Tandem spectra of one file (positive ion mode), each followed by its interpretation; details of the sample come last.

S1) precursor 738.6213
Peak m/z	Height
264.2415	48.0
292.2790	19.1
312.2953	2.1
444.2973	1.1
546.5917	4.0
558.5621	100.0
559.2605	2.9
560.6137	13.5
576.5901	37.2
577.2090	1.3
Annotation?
Likely formula C44H85NO8 ([M+H-H2O]+, ion C44H84NO7+). Class: Sphingolipids. This scan alone may not settle the call. Elutes at 58.1 min.
Assigned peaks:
- 558.5621: C38H72NO+
- 560.6137: C39H78N+

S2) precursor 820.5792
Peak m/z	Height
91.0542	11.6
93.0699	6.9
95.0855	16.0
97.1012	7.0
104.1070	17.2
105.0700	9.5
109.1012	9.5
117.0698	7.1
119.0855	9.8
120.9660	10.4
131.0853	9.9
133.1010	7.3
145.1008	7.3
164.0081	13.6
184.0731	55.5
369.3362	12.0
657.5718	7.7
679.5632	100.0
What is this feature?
Composition C47H83NO8P+; not identified further. Elutes at 58.1 min.

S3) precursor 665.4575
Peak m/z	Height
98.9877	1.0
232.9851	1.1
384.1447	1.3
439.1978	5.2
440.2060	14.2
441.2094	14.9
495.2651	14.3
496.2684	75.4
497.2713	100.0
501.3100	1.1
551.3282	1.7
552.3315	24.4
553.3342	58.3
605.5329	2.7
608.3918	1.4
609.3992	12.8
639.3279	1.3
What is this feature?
Ion formula probably C42H64O4P+. What was isolated is the M+2 isotope of that ion. Elutes at 58.2 min.

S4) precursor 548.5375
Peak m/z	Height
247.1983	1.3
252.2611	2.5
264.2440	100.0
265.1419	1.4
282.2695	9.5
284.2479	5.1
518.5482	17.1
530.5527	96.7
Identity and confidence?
Ion formula probably C36H70NO2+. This scan alone may not settle the call. Some main peaks are unassigned, so the spectrum may be mixed. Elutes at 58.2 min.

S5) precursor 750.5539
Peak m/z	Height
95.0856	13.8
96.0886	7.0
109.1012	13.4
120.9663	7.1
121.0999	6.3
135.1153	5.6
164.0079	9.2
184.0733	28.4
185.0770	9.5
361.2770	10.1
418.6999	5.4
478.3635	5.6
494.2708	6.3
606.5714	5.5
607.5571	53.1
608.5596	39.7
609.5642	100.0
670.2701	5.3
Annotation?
Small ions: 109.1012 C8H13+, 95.0856 C7H11+. Elutes at 58.2 min.

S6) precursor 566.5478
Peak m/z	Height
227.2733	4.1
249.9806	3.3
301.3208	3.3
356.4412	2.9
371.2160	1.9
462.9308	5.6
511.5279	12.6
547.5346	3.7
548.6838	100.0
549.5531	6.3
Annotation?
Composition C36H72NO3+; not identified further. This scan alone may not settle the call. Elutes at 58.2 min.

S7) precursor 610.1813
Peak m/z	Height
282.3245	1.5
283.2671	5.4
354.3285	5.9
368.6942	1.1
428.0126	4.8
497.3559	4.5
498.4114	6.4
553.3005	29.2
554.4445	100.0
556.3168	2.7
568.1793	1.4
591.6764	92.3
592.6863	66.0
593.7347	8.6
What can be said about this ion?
Reads as siloxane background ion. This scan alone may not settle the call. Elutes at 58.3 min.

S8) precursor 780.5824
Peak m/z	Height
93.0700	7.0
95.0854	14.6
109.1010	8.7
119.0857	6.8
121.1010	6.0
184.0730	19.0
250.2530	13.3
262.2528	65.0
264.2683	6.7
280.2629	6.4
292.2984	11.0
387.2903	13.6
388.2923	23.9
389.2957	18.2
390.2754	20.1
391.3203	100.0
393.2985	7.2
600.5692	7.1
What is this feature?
Small ions: 121.1010 C9H13+, 119.0857 C9H11+, 109.1010 C8H13+, 95.0854 C7H11+, 93.0700 C7H9+. Elutes at 58.5 min.

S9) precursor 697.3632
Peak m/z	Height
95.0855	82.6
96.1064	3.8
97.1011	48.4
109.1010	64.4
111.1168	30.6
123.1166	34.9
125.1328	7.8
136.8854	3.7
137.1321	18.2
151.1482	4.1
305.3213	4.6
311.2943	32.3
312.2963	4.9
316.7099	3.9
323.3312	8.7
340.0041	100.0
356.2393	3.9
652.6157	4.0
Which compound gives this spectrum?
Small ions: 137.1321 C10H17+, 125.1328 C9H17+, 123.1166 C9H15+, 111.1168 C8H15+, 109.1010 C8H13+, 97.1011 C7H13+, 95.0855 C7H11+. Elutes at 58.7 min.

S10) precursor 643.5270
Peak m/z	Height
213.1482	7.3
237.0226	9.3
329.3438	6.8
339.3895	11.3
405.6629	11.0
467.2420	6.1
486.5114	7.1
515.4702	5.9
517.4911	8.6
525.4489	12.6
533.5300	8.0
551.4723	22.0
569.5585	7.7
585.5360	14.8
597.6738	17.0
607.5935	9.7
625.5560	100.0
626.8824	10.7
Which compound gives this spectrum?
Ion formula probably C41H71O5+. Elutes at 58.8 min.

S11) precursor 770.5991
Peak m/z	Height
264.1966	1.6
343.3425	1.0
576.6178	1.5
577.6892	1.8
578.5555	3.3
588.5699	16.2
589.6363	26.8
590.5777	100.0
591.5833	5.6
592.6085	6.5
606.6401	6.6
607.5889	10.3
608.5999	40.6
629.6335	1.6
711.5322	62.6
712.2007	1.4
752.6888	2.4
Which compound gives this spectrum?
Likely formula C42H86NO7P ([M+Na]+, ion C42H86NNaO7P+). This scan alone may not settle the call. Elutes at 58.8 min.
Assigned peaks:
- 608.5999: C39H78NO3+
- 711.5322: C39H77NaO7P+ (loss of C3H9N)

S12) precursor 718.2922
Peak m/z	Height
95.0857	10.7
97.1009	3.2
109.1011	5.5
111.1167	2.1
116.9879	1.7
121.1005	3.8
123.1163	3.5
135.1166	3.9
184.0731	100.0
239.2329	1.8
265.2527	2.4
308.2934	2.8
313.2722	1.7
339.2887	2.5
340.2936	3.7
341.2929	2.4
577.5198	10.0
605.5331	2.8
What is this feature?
Small ions: 109.1011 C8H13+, 95.0857 C7H11+. Tentative formulas, best first: C32H48NO17+ (73% of fragment height). Elutes at 58.9 min.

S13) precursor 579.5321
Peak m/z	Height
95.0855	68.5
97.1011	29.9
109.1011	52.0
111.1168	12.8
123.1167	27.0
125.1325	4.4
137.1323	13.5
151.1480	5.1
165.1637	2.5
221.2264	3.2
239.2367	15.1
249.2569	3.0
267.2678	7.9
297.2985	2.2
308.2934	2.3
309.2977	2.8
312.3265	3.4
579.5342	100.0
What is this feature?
Ion formula probably C37H71O4+. Elutes at 58.9 min.
Assigned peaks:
- 95.0855: C7H11+
- 97.1011: C7H13+
- 109.1011: C8H13+
- 111.1168: C8H15+
- 123.1167: C9H15+
- 125.1325: C9H17+
- 137.1323: C10H17+
- 151.1480: C11H19+
- 221.2264: C16H29+
- 239.2367: C16H31O+
- 249.2569: C18H33+
- 267.2678: C18H35O+
- 579.5342: precursor

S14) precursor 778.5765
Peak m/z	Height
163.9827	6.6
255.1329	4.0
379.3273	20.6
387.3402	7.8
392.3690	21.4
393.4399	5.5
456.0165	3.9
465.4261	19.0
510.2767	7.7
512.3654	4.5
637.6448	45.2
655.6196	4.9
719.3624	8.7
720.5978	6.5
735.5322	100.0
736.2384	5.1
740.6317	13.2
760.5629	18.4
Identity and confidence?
Ion formula probably C45H81NO7P+. This scan alone may not settle the call. Elutes at 58.9 min.

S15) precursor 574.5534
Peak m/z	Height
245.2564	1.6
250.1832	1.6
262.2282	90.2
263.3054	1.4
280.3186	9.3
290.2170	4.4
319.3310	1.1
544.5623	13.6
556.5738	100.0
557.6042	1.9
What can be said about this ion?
Composition C38H72NO2+; not identified further. This scan alone may not settle the call. Elutes at 59.0 min.

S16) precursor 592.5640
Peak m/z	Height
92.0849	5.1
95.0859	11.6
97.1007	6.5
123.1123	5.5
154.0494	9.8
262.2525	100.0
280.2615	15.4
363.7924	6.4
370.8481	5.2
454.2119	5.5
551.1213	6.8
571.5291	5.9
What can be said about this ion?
A weak lead: Cer 38:2;O2, C38H73NO3, [M+H]+. Elutes at 59.0 min.
Assigned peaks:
- 95.0859: C7H11+
- 97.1007: C7H13+
- 262.2525: C18H32N+

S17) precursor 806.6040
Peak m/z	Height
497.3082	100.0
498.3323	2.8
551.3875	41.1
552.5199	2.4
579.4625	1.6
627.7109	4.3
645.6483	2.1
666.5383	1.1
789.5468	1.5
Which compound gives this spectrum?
Ion formula probably C47H85NO7P+. Elutes at 59.0 min.

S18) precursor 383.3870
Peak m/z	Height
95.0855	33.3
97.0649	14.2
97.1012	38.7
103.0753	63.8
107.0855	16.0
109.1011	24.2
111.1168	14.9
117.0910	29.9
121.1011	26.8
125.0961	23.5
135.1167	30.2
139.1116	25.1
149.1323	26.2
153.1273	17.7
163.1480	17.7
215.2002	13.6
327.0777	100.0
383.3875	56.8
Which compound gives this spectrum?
Likely formula C25H50O2 ([M+H]+, ion C25H51O2+). Class: Fatty Acyls. Elutes at 59.2 min.
Assigned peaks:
- 95.0855: C7H11+
- 97.0649: C6H9O+
- 97.1012: C7H13+
- 103.0753: C5H11O2+
- 107.0855: C8H11+
- 109.1011: C8H13+
- 111.1168: C8H15+
- 117.0910: C6H13O2+
- 121.1011: C9H13+
- 125.0961: C8H13O+
- 135.1167: C10H15+
- 139.1116: C9H15O+
- 149.1323: C11H17+
- 153.1273: C10H17O+
- 163.1480: C12H19+
- 215.2002: C13H27O2+
- 383.3875: precursor
Structure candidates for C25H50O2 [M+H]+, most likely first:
- Methyl tetracosanoate, CCCCCCCCCCCCCCCCCCCCCCCC(=O)OC (0.38)
- not listed (0.62)

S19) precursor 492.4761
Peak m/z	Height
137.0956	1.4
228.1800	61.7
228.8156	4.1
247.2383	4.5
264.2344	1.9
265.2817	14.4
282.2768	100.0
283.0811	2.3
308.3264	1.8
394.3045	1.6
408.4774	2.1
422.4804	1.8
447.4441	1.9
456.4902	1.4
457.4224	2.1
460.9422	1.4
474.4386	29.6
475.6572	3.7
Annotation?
Ion formula probably C32H62NO2+. Elutes at 59.2 min.

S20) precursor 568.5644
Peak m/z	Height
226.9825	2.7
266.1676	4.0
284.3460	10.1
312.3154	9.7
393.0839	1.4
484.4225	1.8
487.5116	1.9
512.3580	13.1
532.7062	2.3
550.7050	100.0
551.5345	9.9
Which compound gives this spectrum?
Ion formula probably C36H74NO3+. Elutes at 59.4 min.

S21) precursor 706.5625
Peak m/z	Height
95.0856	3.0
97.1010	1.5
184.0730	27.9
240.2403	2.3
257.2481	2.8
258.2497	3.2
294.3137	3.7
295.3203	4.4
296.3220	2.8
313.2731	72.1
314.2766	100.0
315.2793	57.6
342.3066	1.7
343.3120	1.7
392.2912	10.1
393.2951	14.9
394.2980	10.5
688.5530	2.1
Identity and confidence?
Ion formula probably C39H79NO7P+. What was isolated is the M+2 isotope of that ion. Elutes at 59.4 min.

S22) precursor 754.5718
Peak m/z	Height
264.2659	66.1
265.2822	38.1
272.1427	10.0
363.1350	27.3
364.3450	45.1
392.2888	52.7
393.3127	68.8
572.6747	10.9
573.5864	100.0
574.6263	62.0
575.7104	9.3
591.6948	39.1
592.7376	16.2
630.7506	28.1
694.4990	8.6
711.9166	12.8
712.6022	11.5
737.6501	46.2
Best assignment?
A weak lead: PE 38:2, C43H82NO8P, [M+H-H2O]+. Elutes at 59.4 min.

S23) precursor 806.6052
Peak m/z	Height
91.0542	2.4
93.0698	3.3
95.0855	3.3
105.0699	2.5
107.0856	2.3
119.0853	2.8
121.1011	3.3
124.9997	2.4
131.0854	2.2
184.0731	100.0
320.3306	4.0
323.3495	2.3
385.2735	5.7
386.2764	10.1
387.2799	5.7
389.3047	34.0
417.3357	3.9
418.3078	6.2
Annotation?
Ion formula probably C47H85NO7P+. Elutes at 59.5 min.
Assigned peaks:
- 184.0731: C5H15NO4P+
- 385.2735: C25H37O3+
- 389.3047: C25H41O3+
- 418.3078: C22H45NO4P+

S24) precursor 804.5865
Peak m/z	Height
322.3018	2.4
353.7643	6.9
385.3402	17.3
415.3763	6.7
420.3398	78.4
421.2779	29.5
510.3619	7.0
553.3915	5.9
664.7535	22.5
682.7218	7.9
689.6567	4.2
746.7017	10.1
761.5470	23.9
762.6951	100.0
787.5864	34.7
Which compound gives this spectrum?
Composition C47H83NO7P+; not identified further. Class: Glycerophospholipids. This scan alone may not settle the call. Elutes at 59.6 min.
Assigned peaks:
- 415.3763: C25H51O4+
- 421.2779: C31H35N+•
- 761.5470: C45H78O7P+ (loss of C2H5N)
- 787.5864: C47H82NO6P+•

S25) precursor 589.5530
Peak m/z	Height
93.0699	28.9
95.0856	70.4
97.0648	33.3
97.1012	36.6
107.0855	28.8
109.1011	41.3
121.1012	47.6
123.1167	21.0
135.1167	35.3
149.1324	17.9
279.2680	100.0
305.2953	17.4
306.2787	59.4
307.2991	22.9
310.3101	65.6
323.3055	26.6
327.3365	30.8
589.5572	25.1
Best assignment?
Ion formula probably C39H73O3+. Elutes at 59.6 min.
Assigned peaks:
- 93.0699: C7H9+
- 95.0856: C7H11+
- 97.0648: C6H9O+
- 97.1012: C7H13+
- 107.0855: C8H11+
- 109.1011: C8H13+
- 121.1012: C9H13+
- 123.1167: C9H15+
- 135.1167: C10H15+
- 149.1324: C11H17+
- 279.2680: C19H35O+
- 307.2991: C21H39O+
- 589.5572: precursor

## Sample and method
Source: Mus musculus
Mass spectrometer: LTQ Orbitrap Velos
Preparation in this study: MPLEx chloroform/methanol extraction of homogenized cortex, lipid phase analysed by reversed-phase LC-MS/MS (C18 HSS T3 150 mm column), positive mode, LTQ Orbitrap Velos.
Treatment: West Nile virus E218A mutant
Time: 6 days
Material: brain cortex
Extract: MPLEx chloroform/methanol, lipid phase
Strain: C57BL/6J
Method: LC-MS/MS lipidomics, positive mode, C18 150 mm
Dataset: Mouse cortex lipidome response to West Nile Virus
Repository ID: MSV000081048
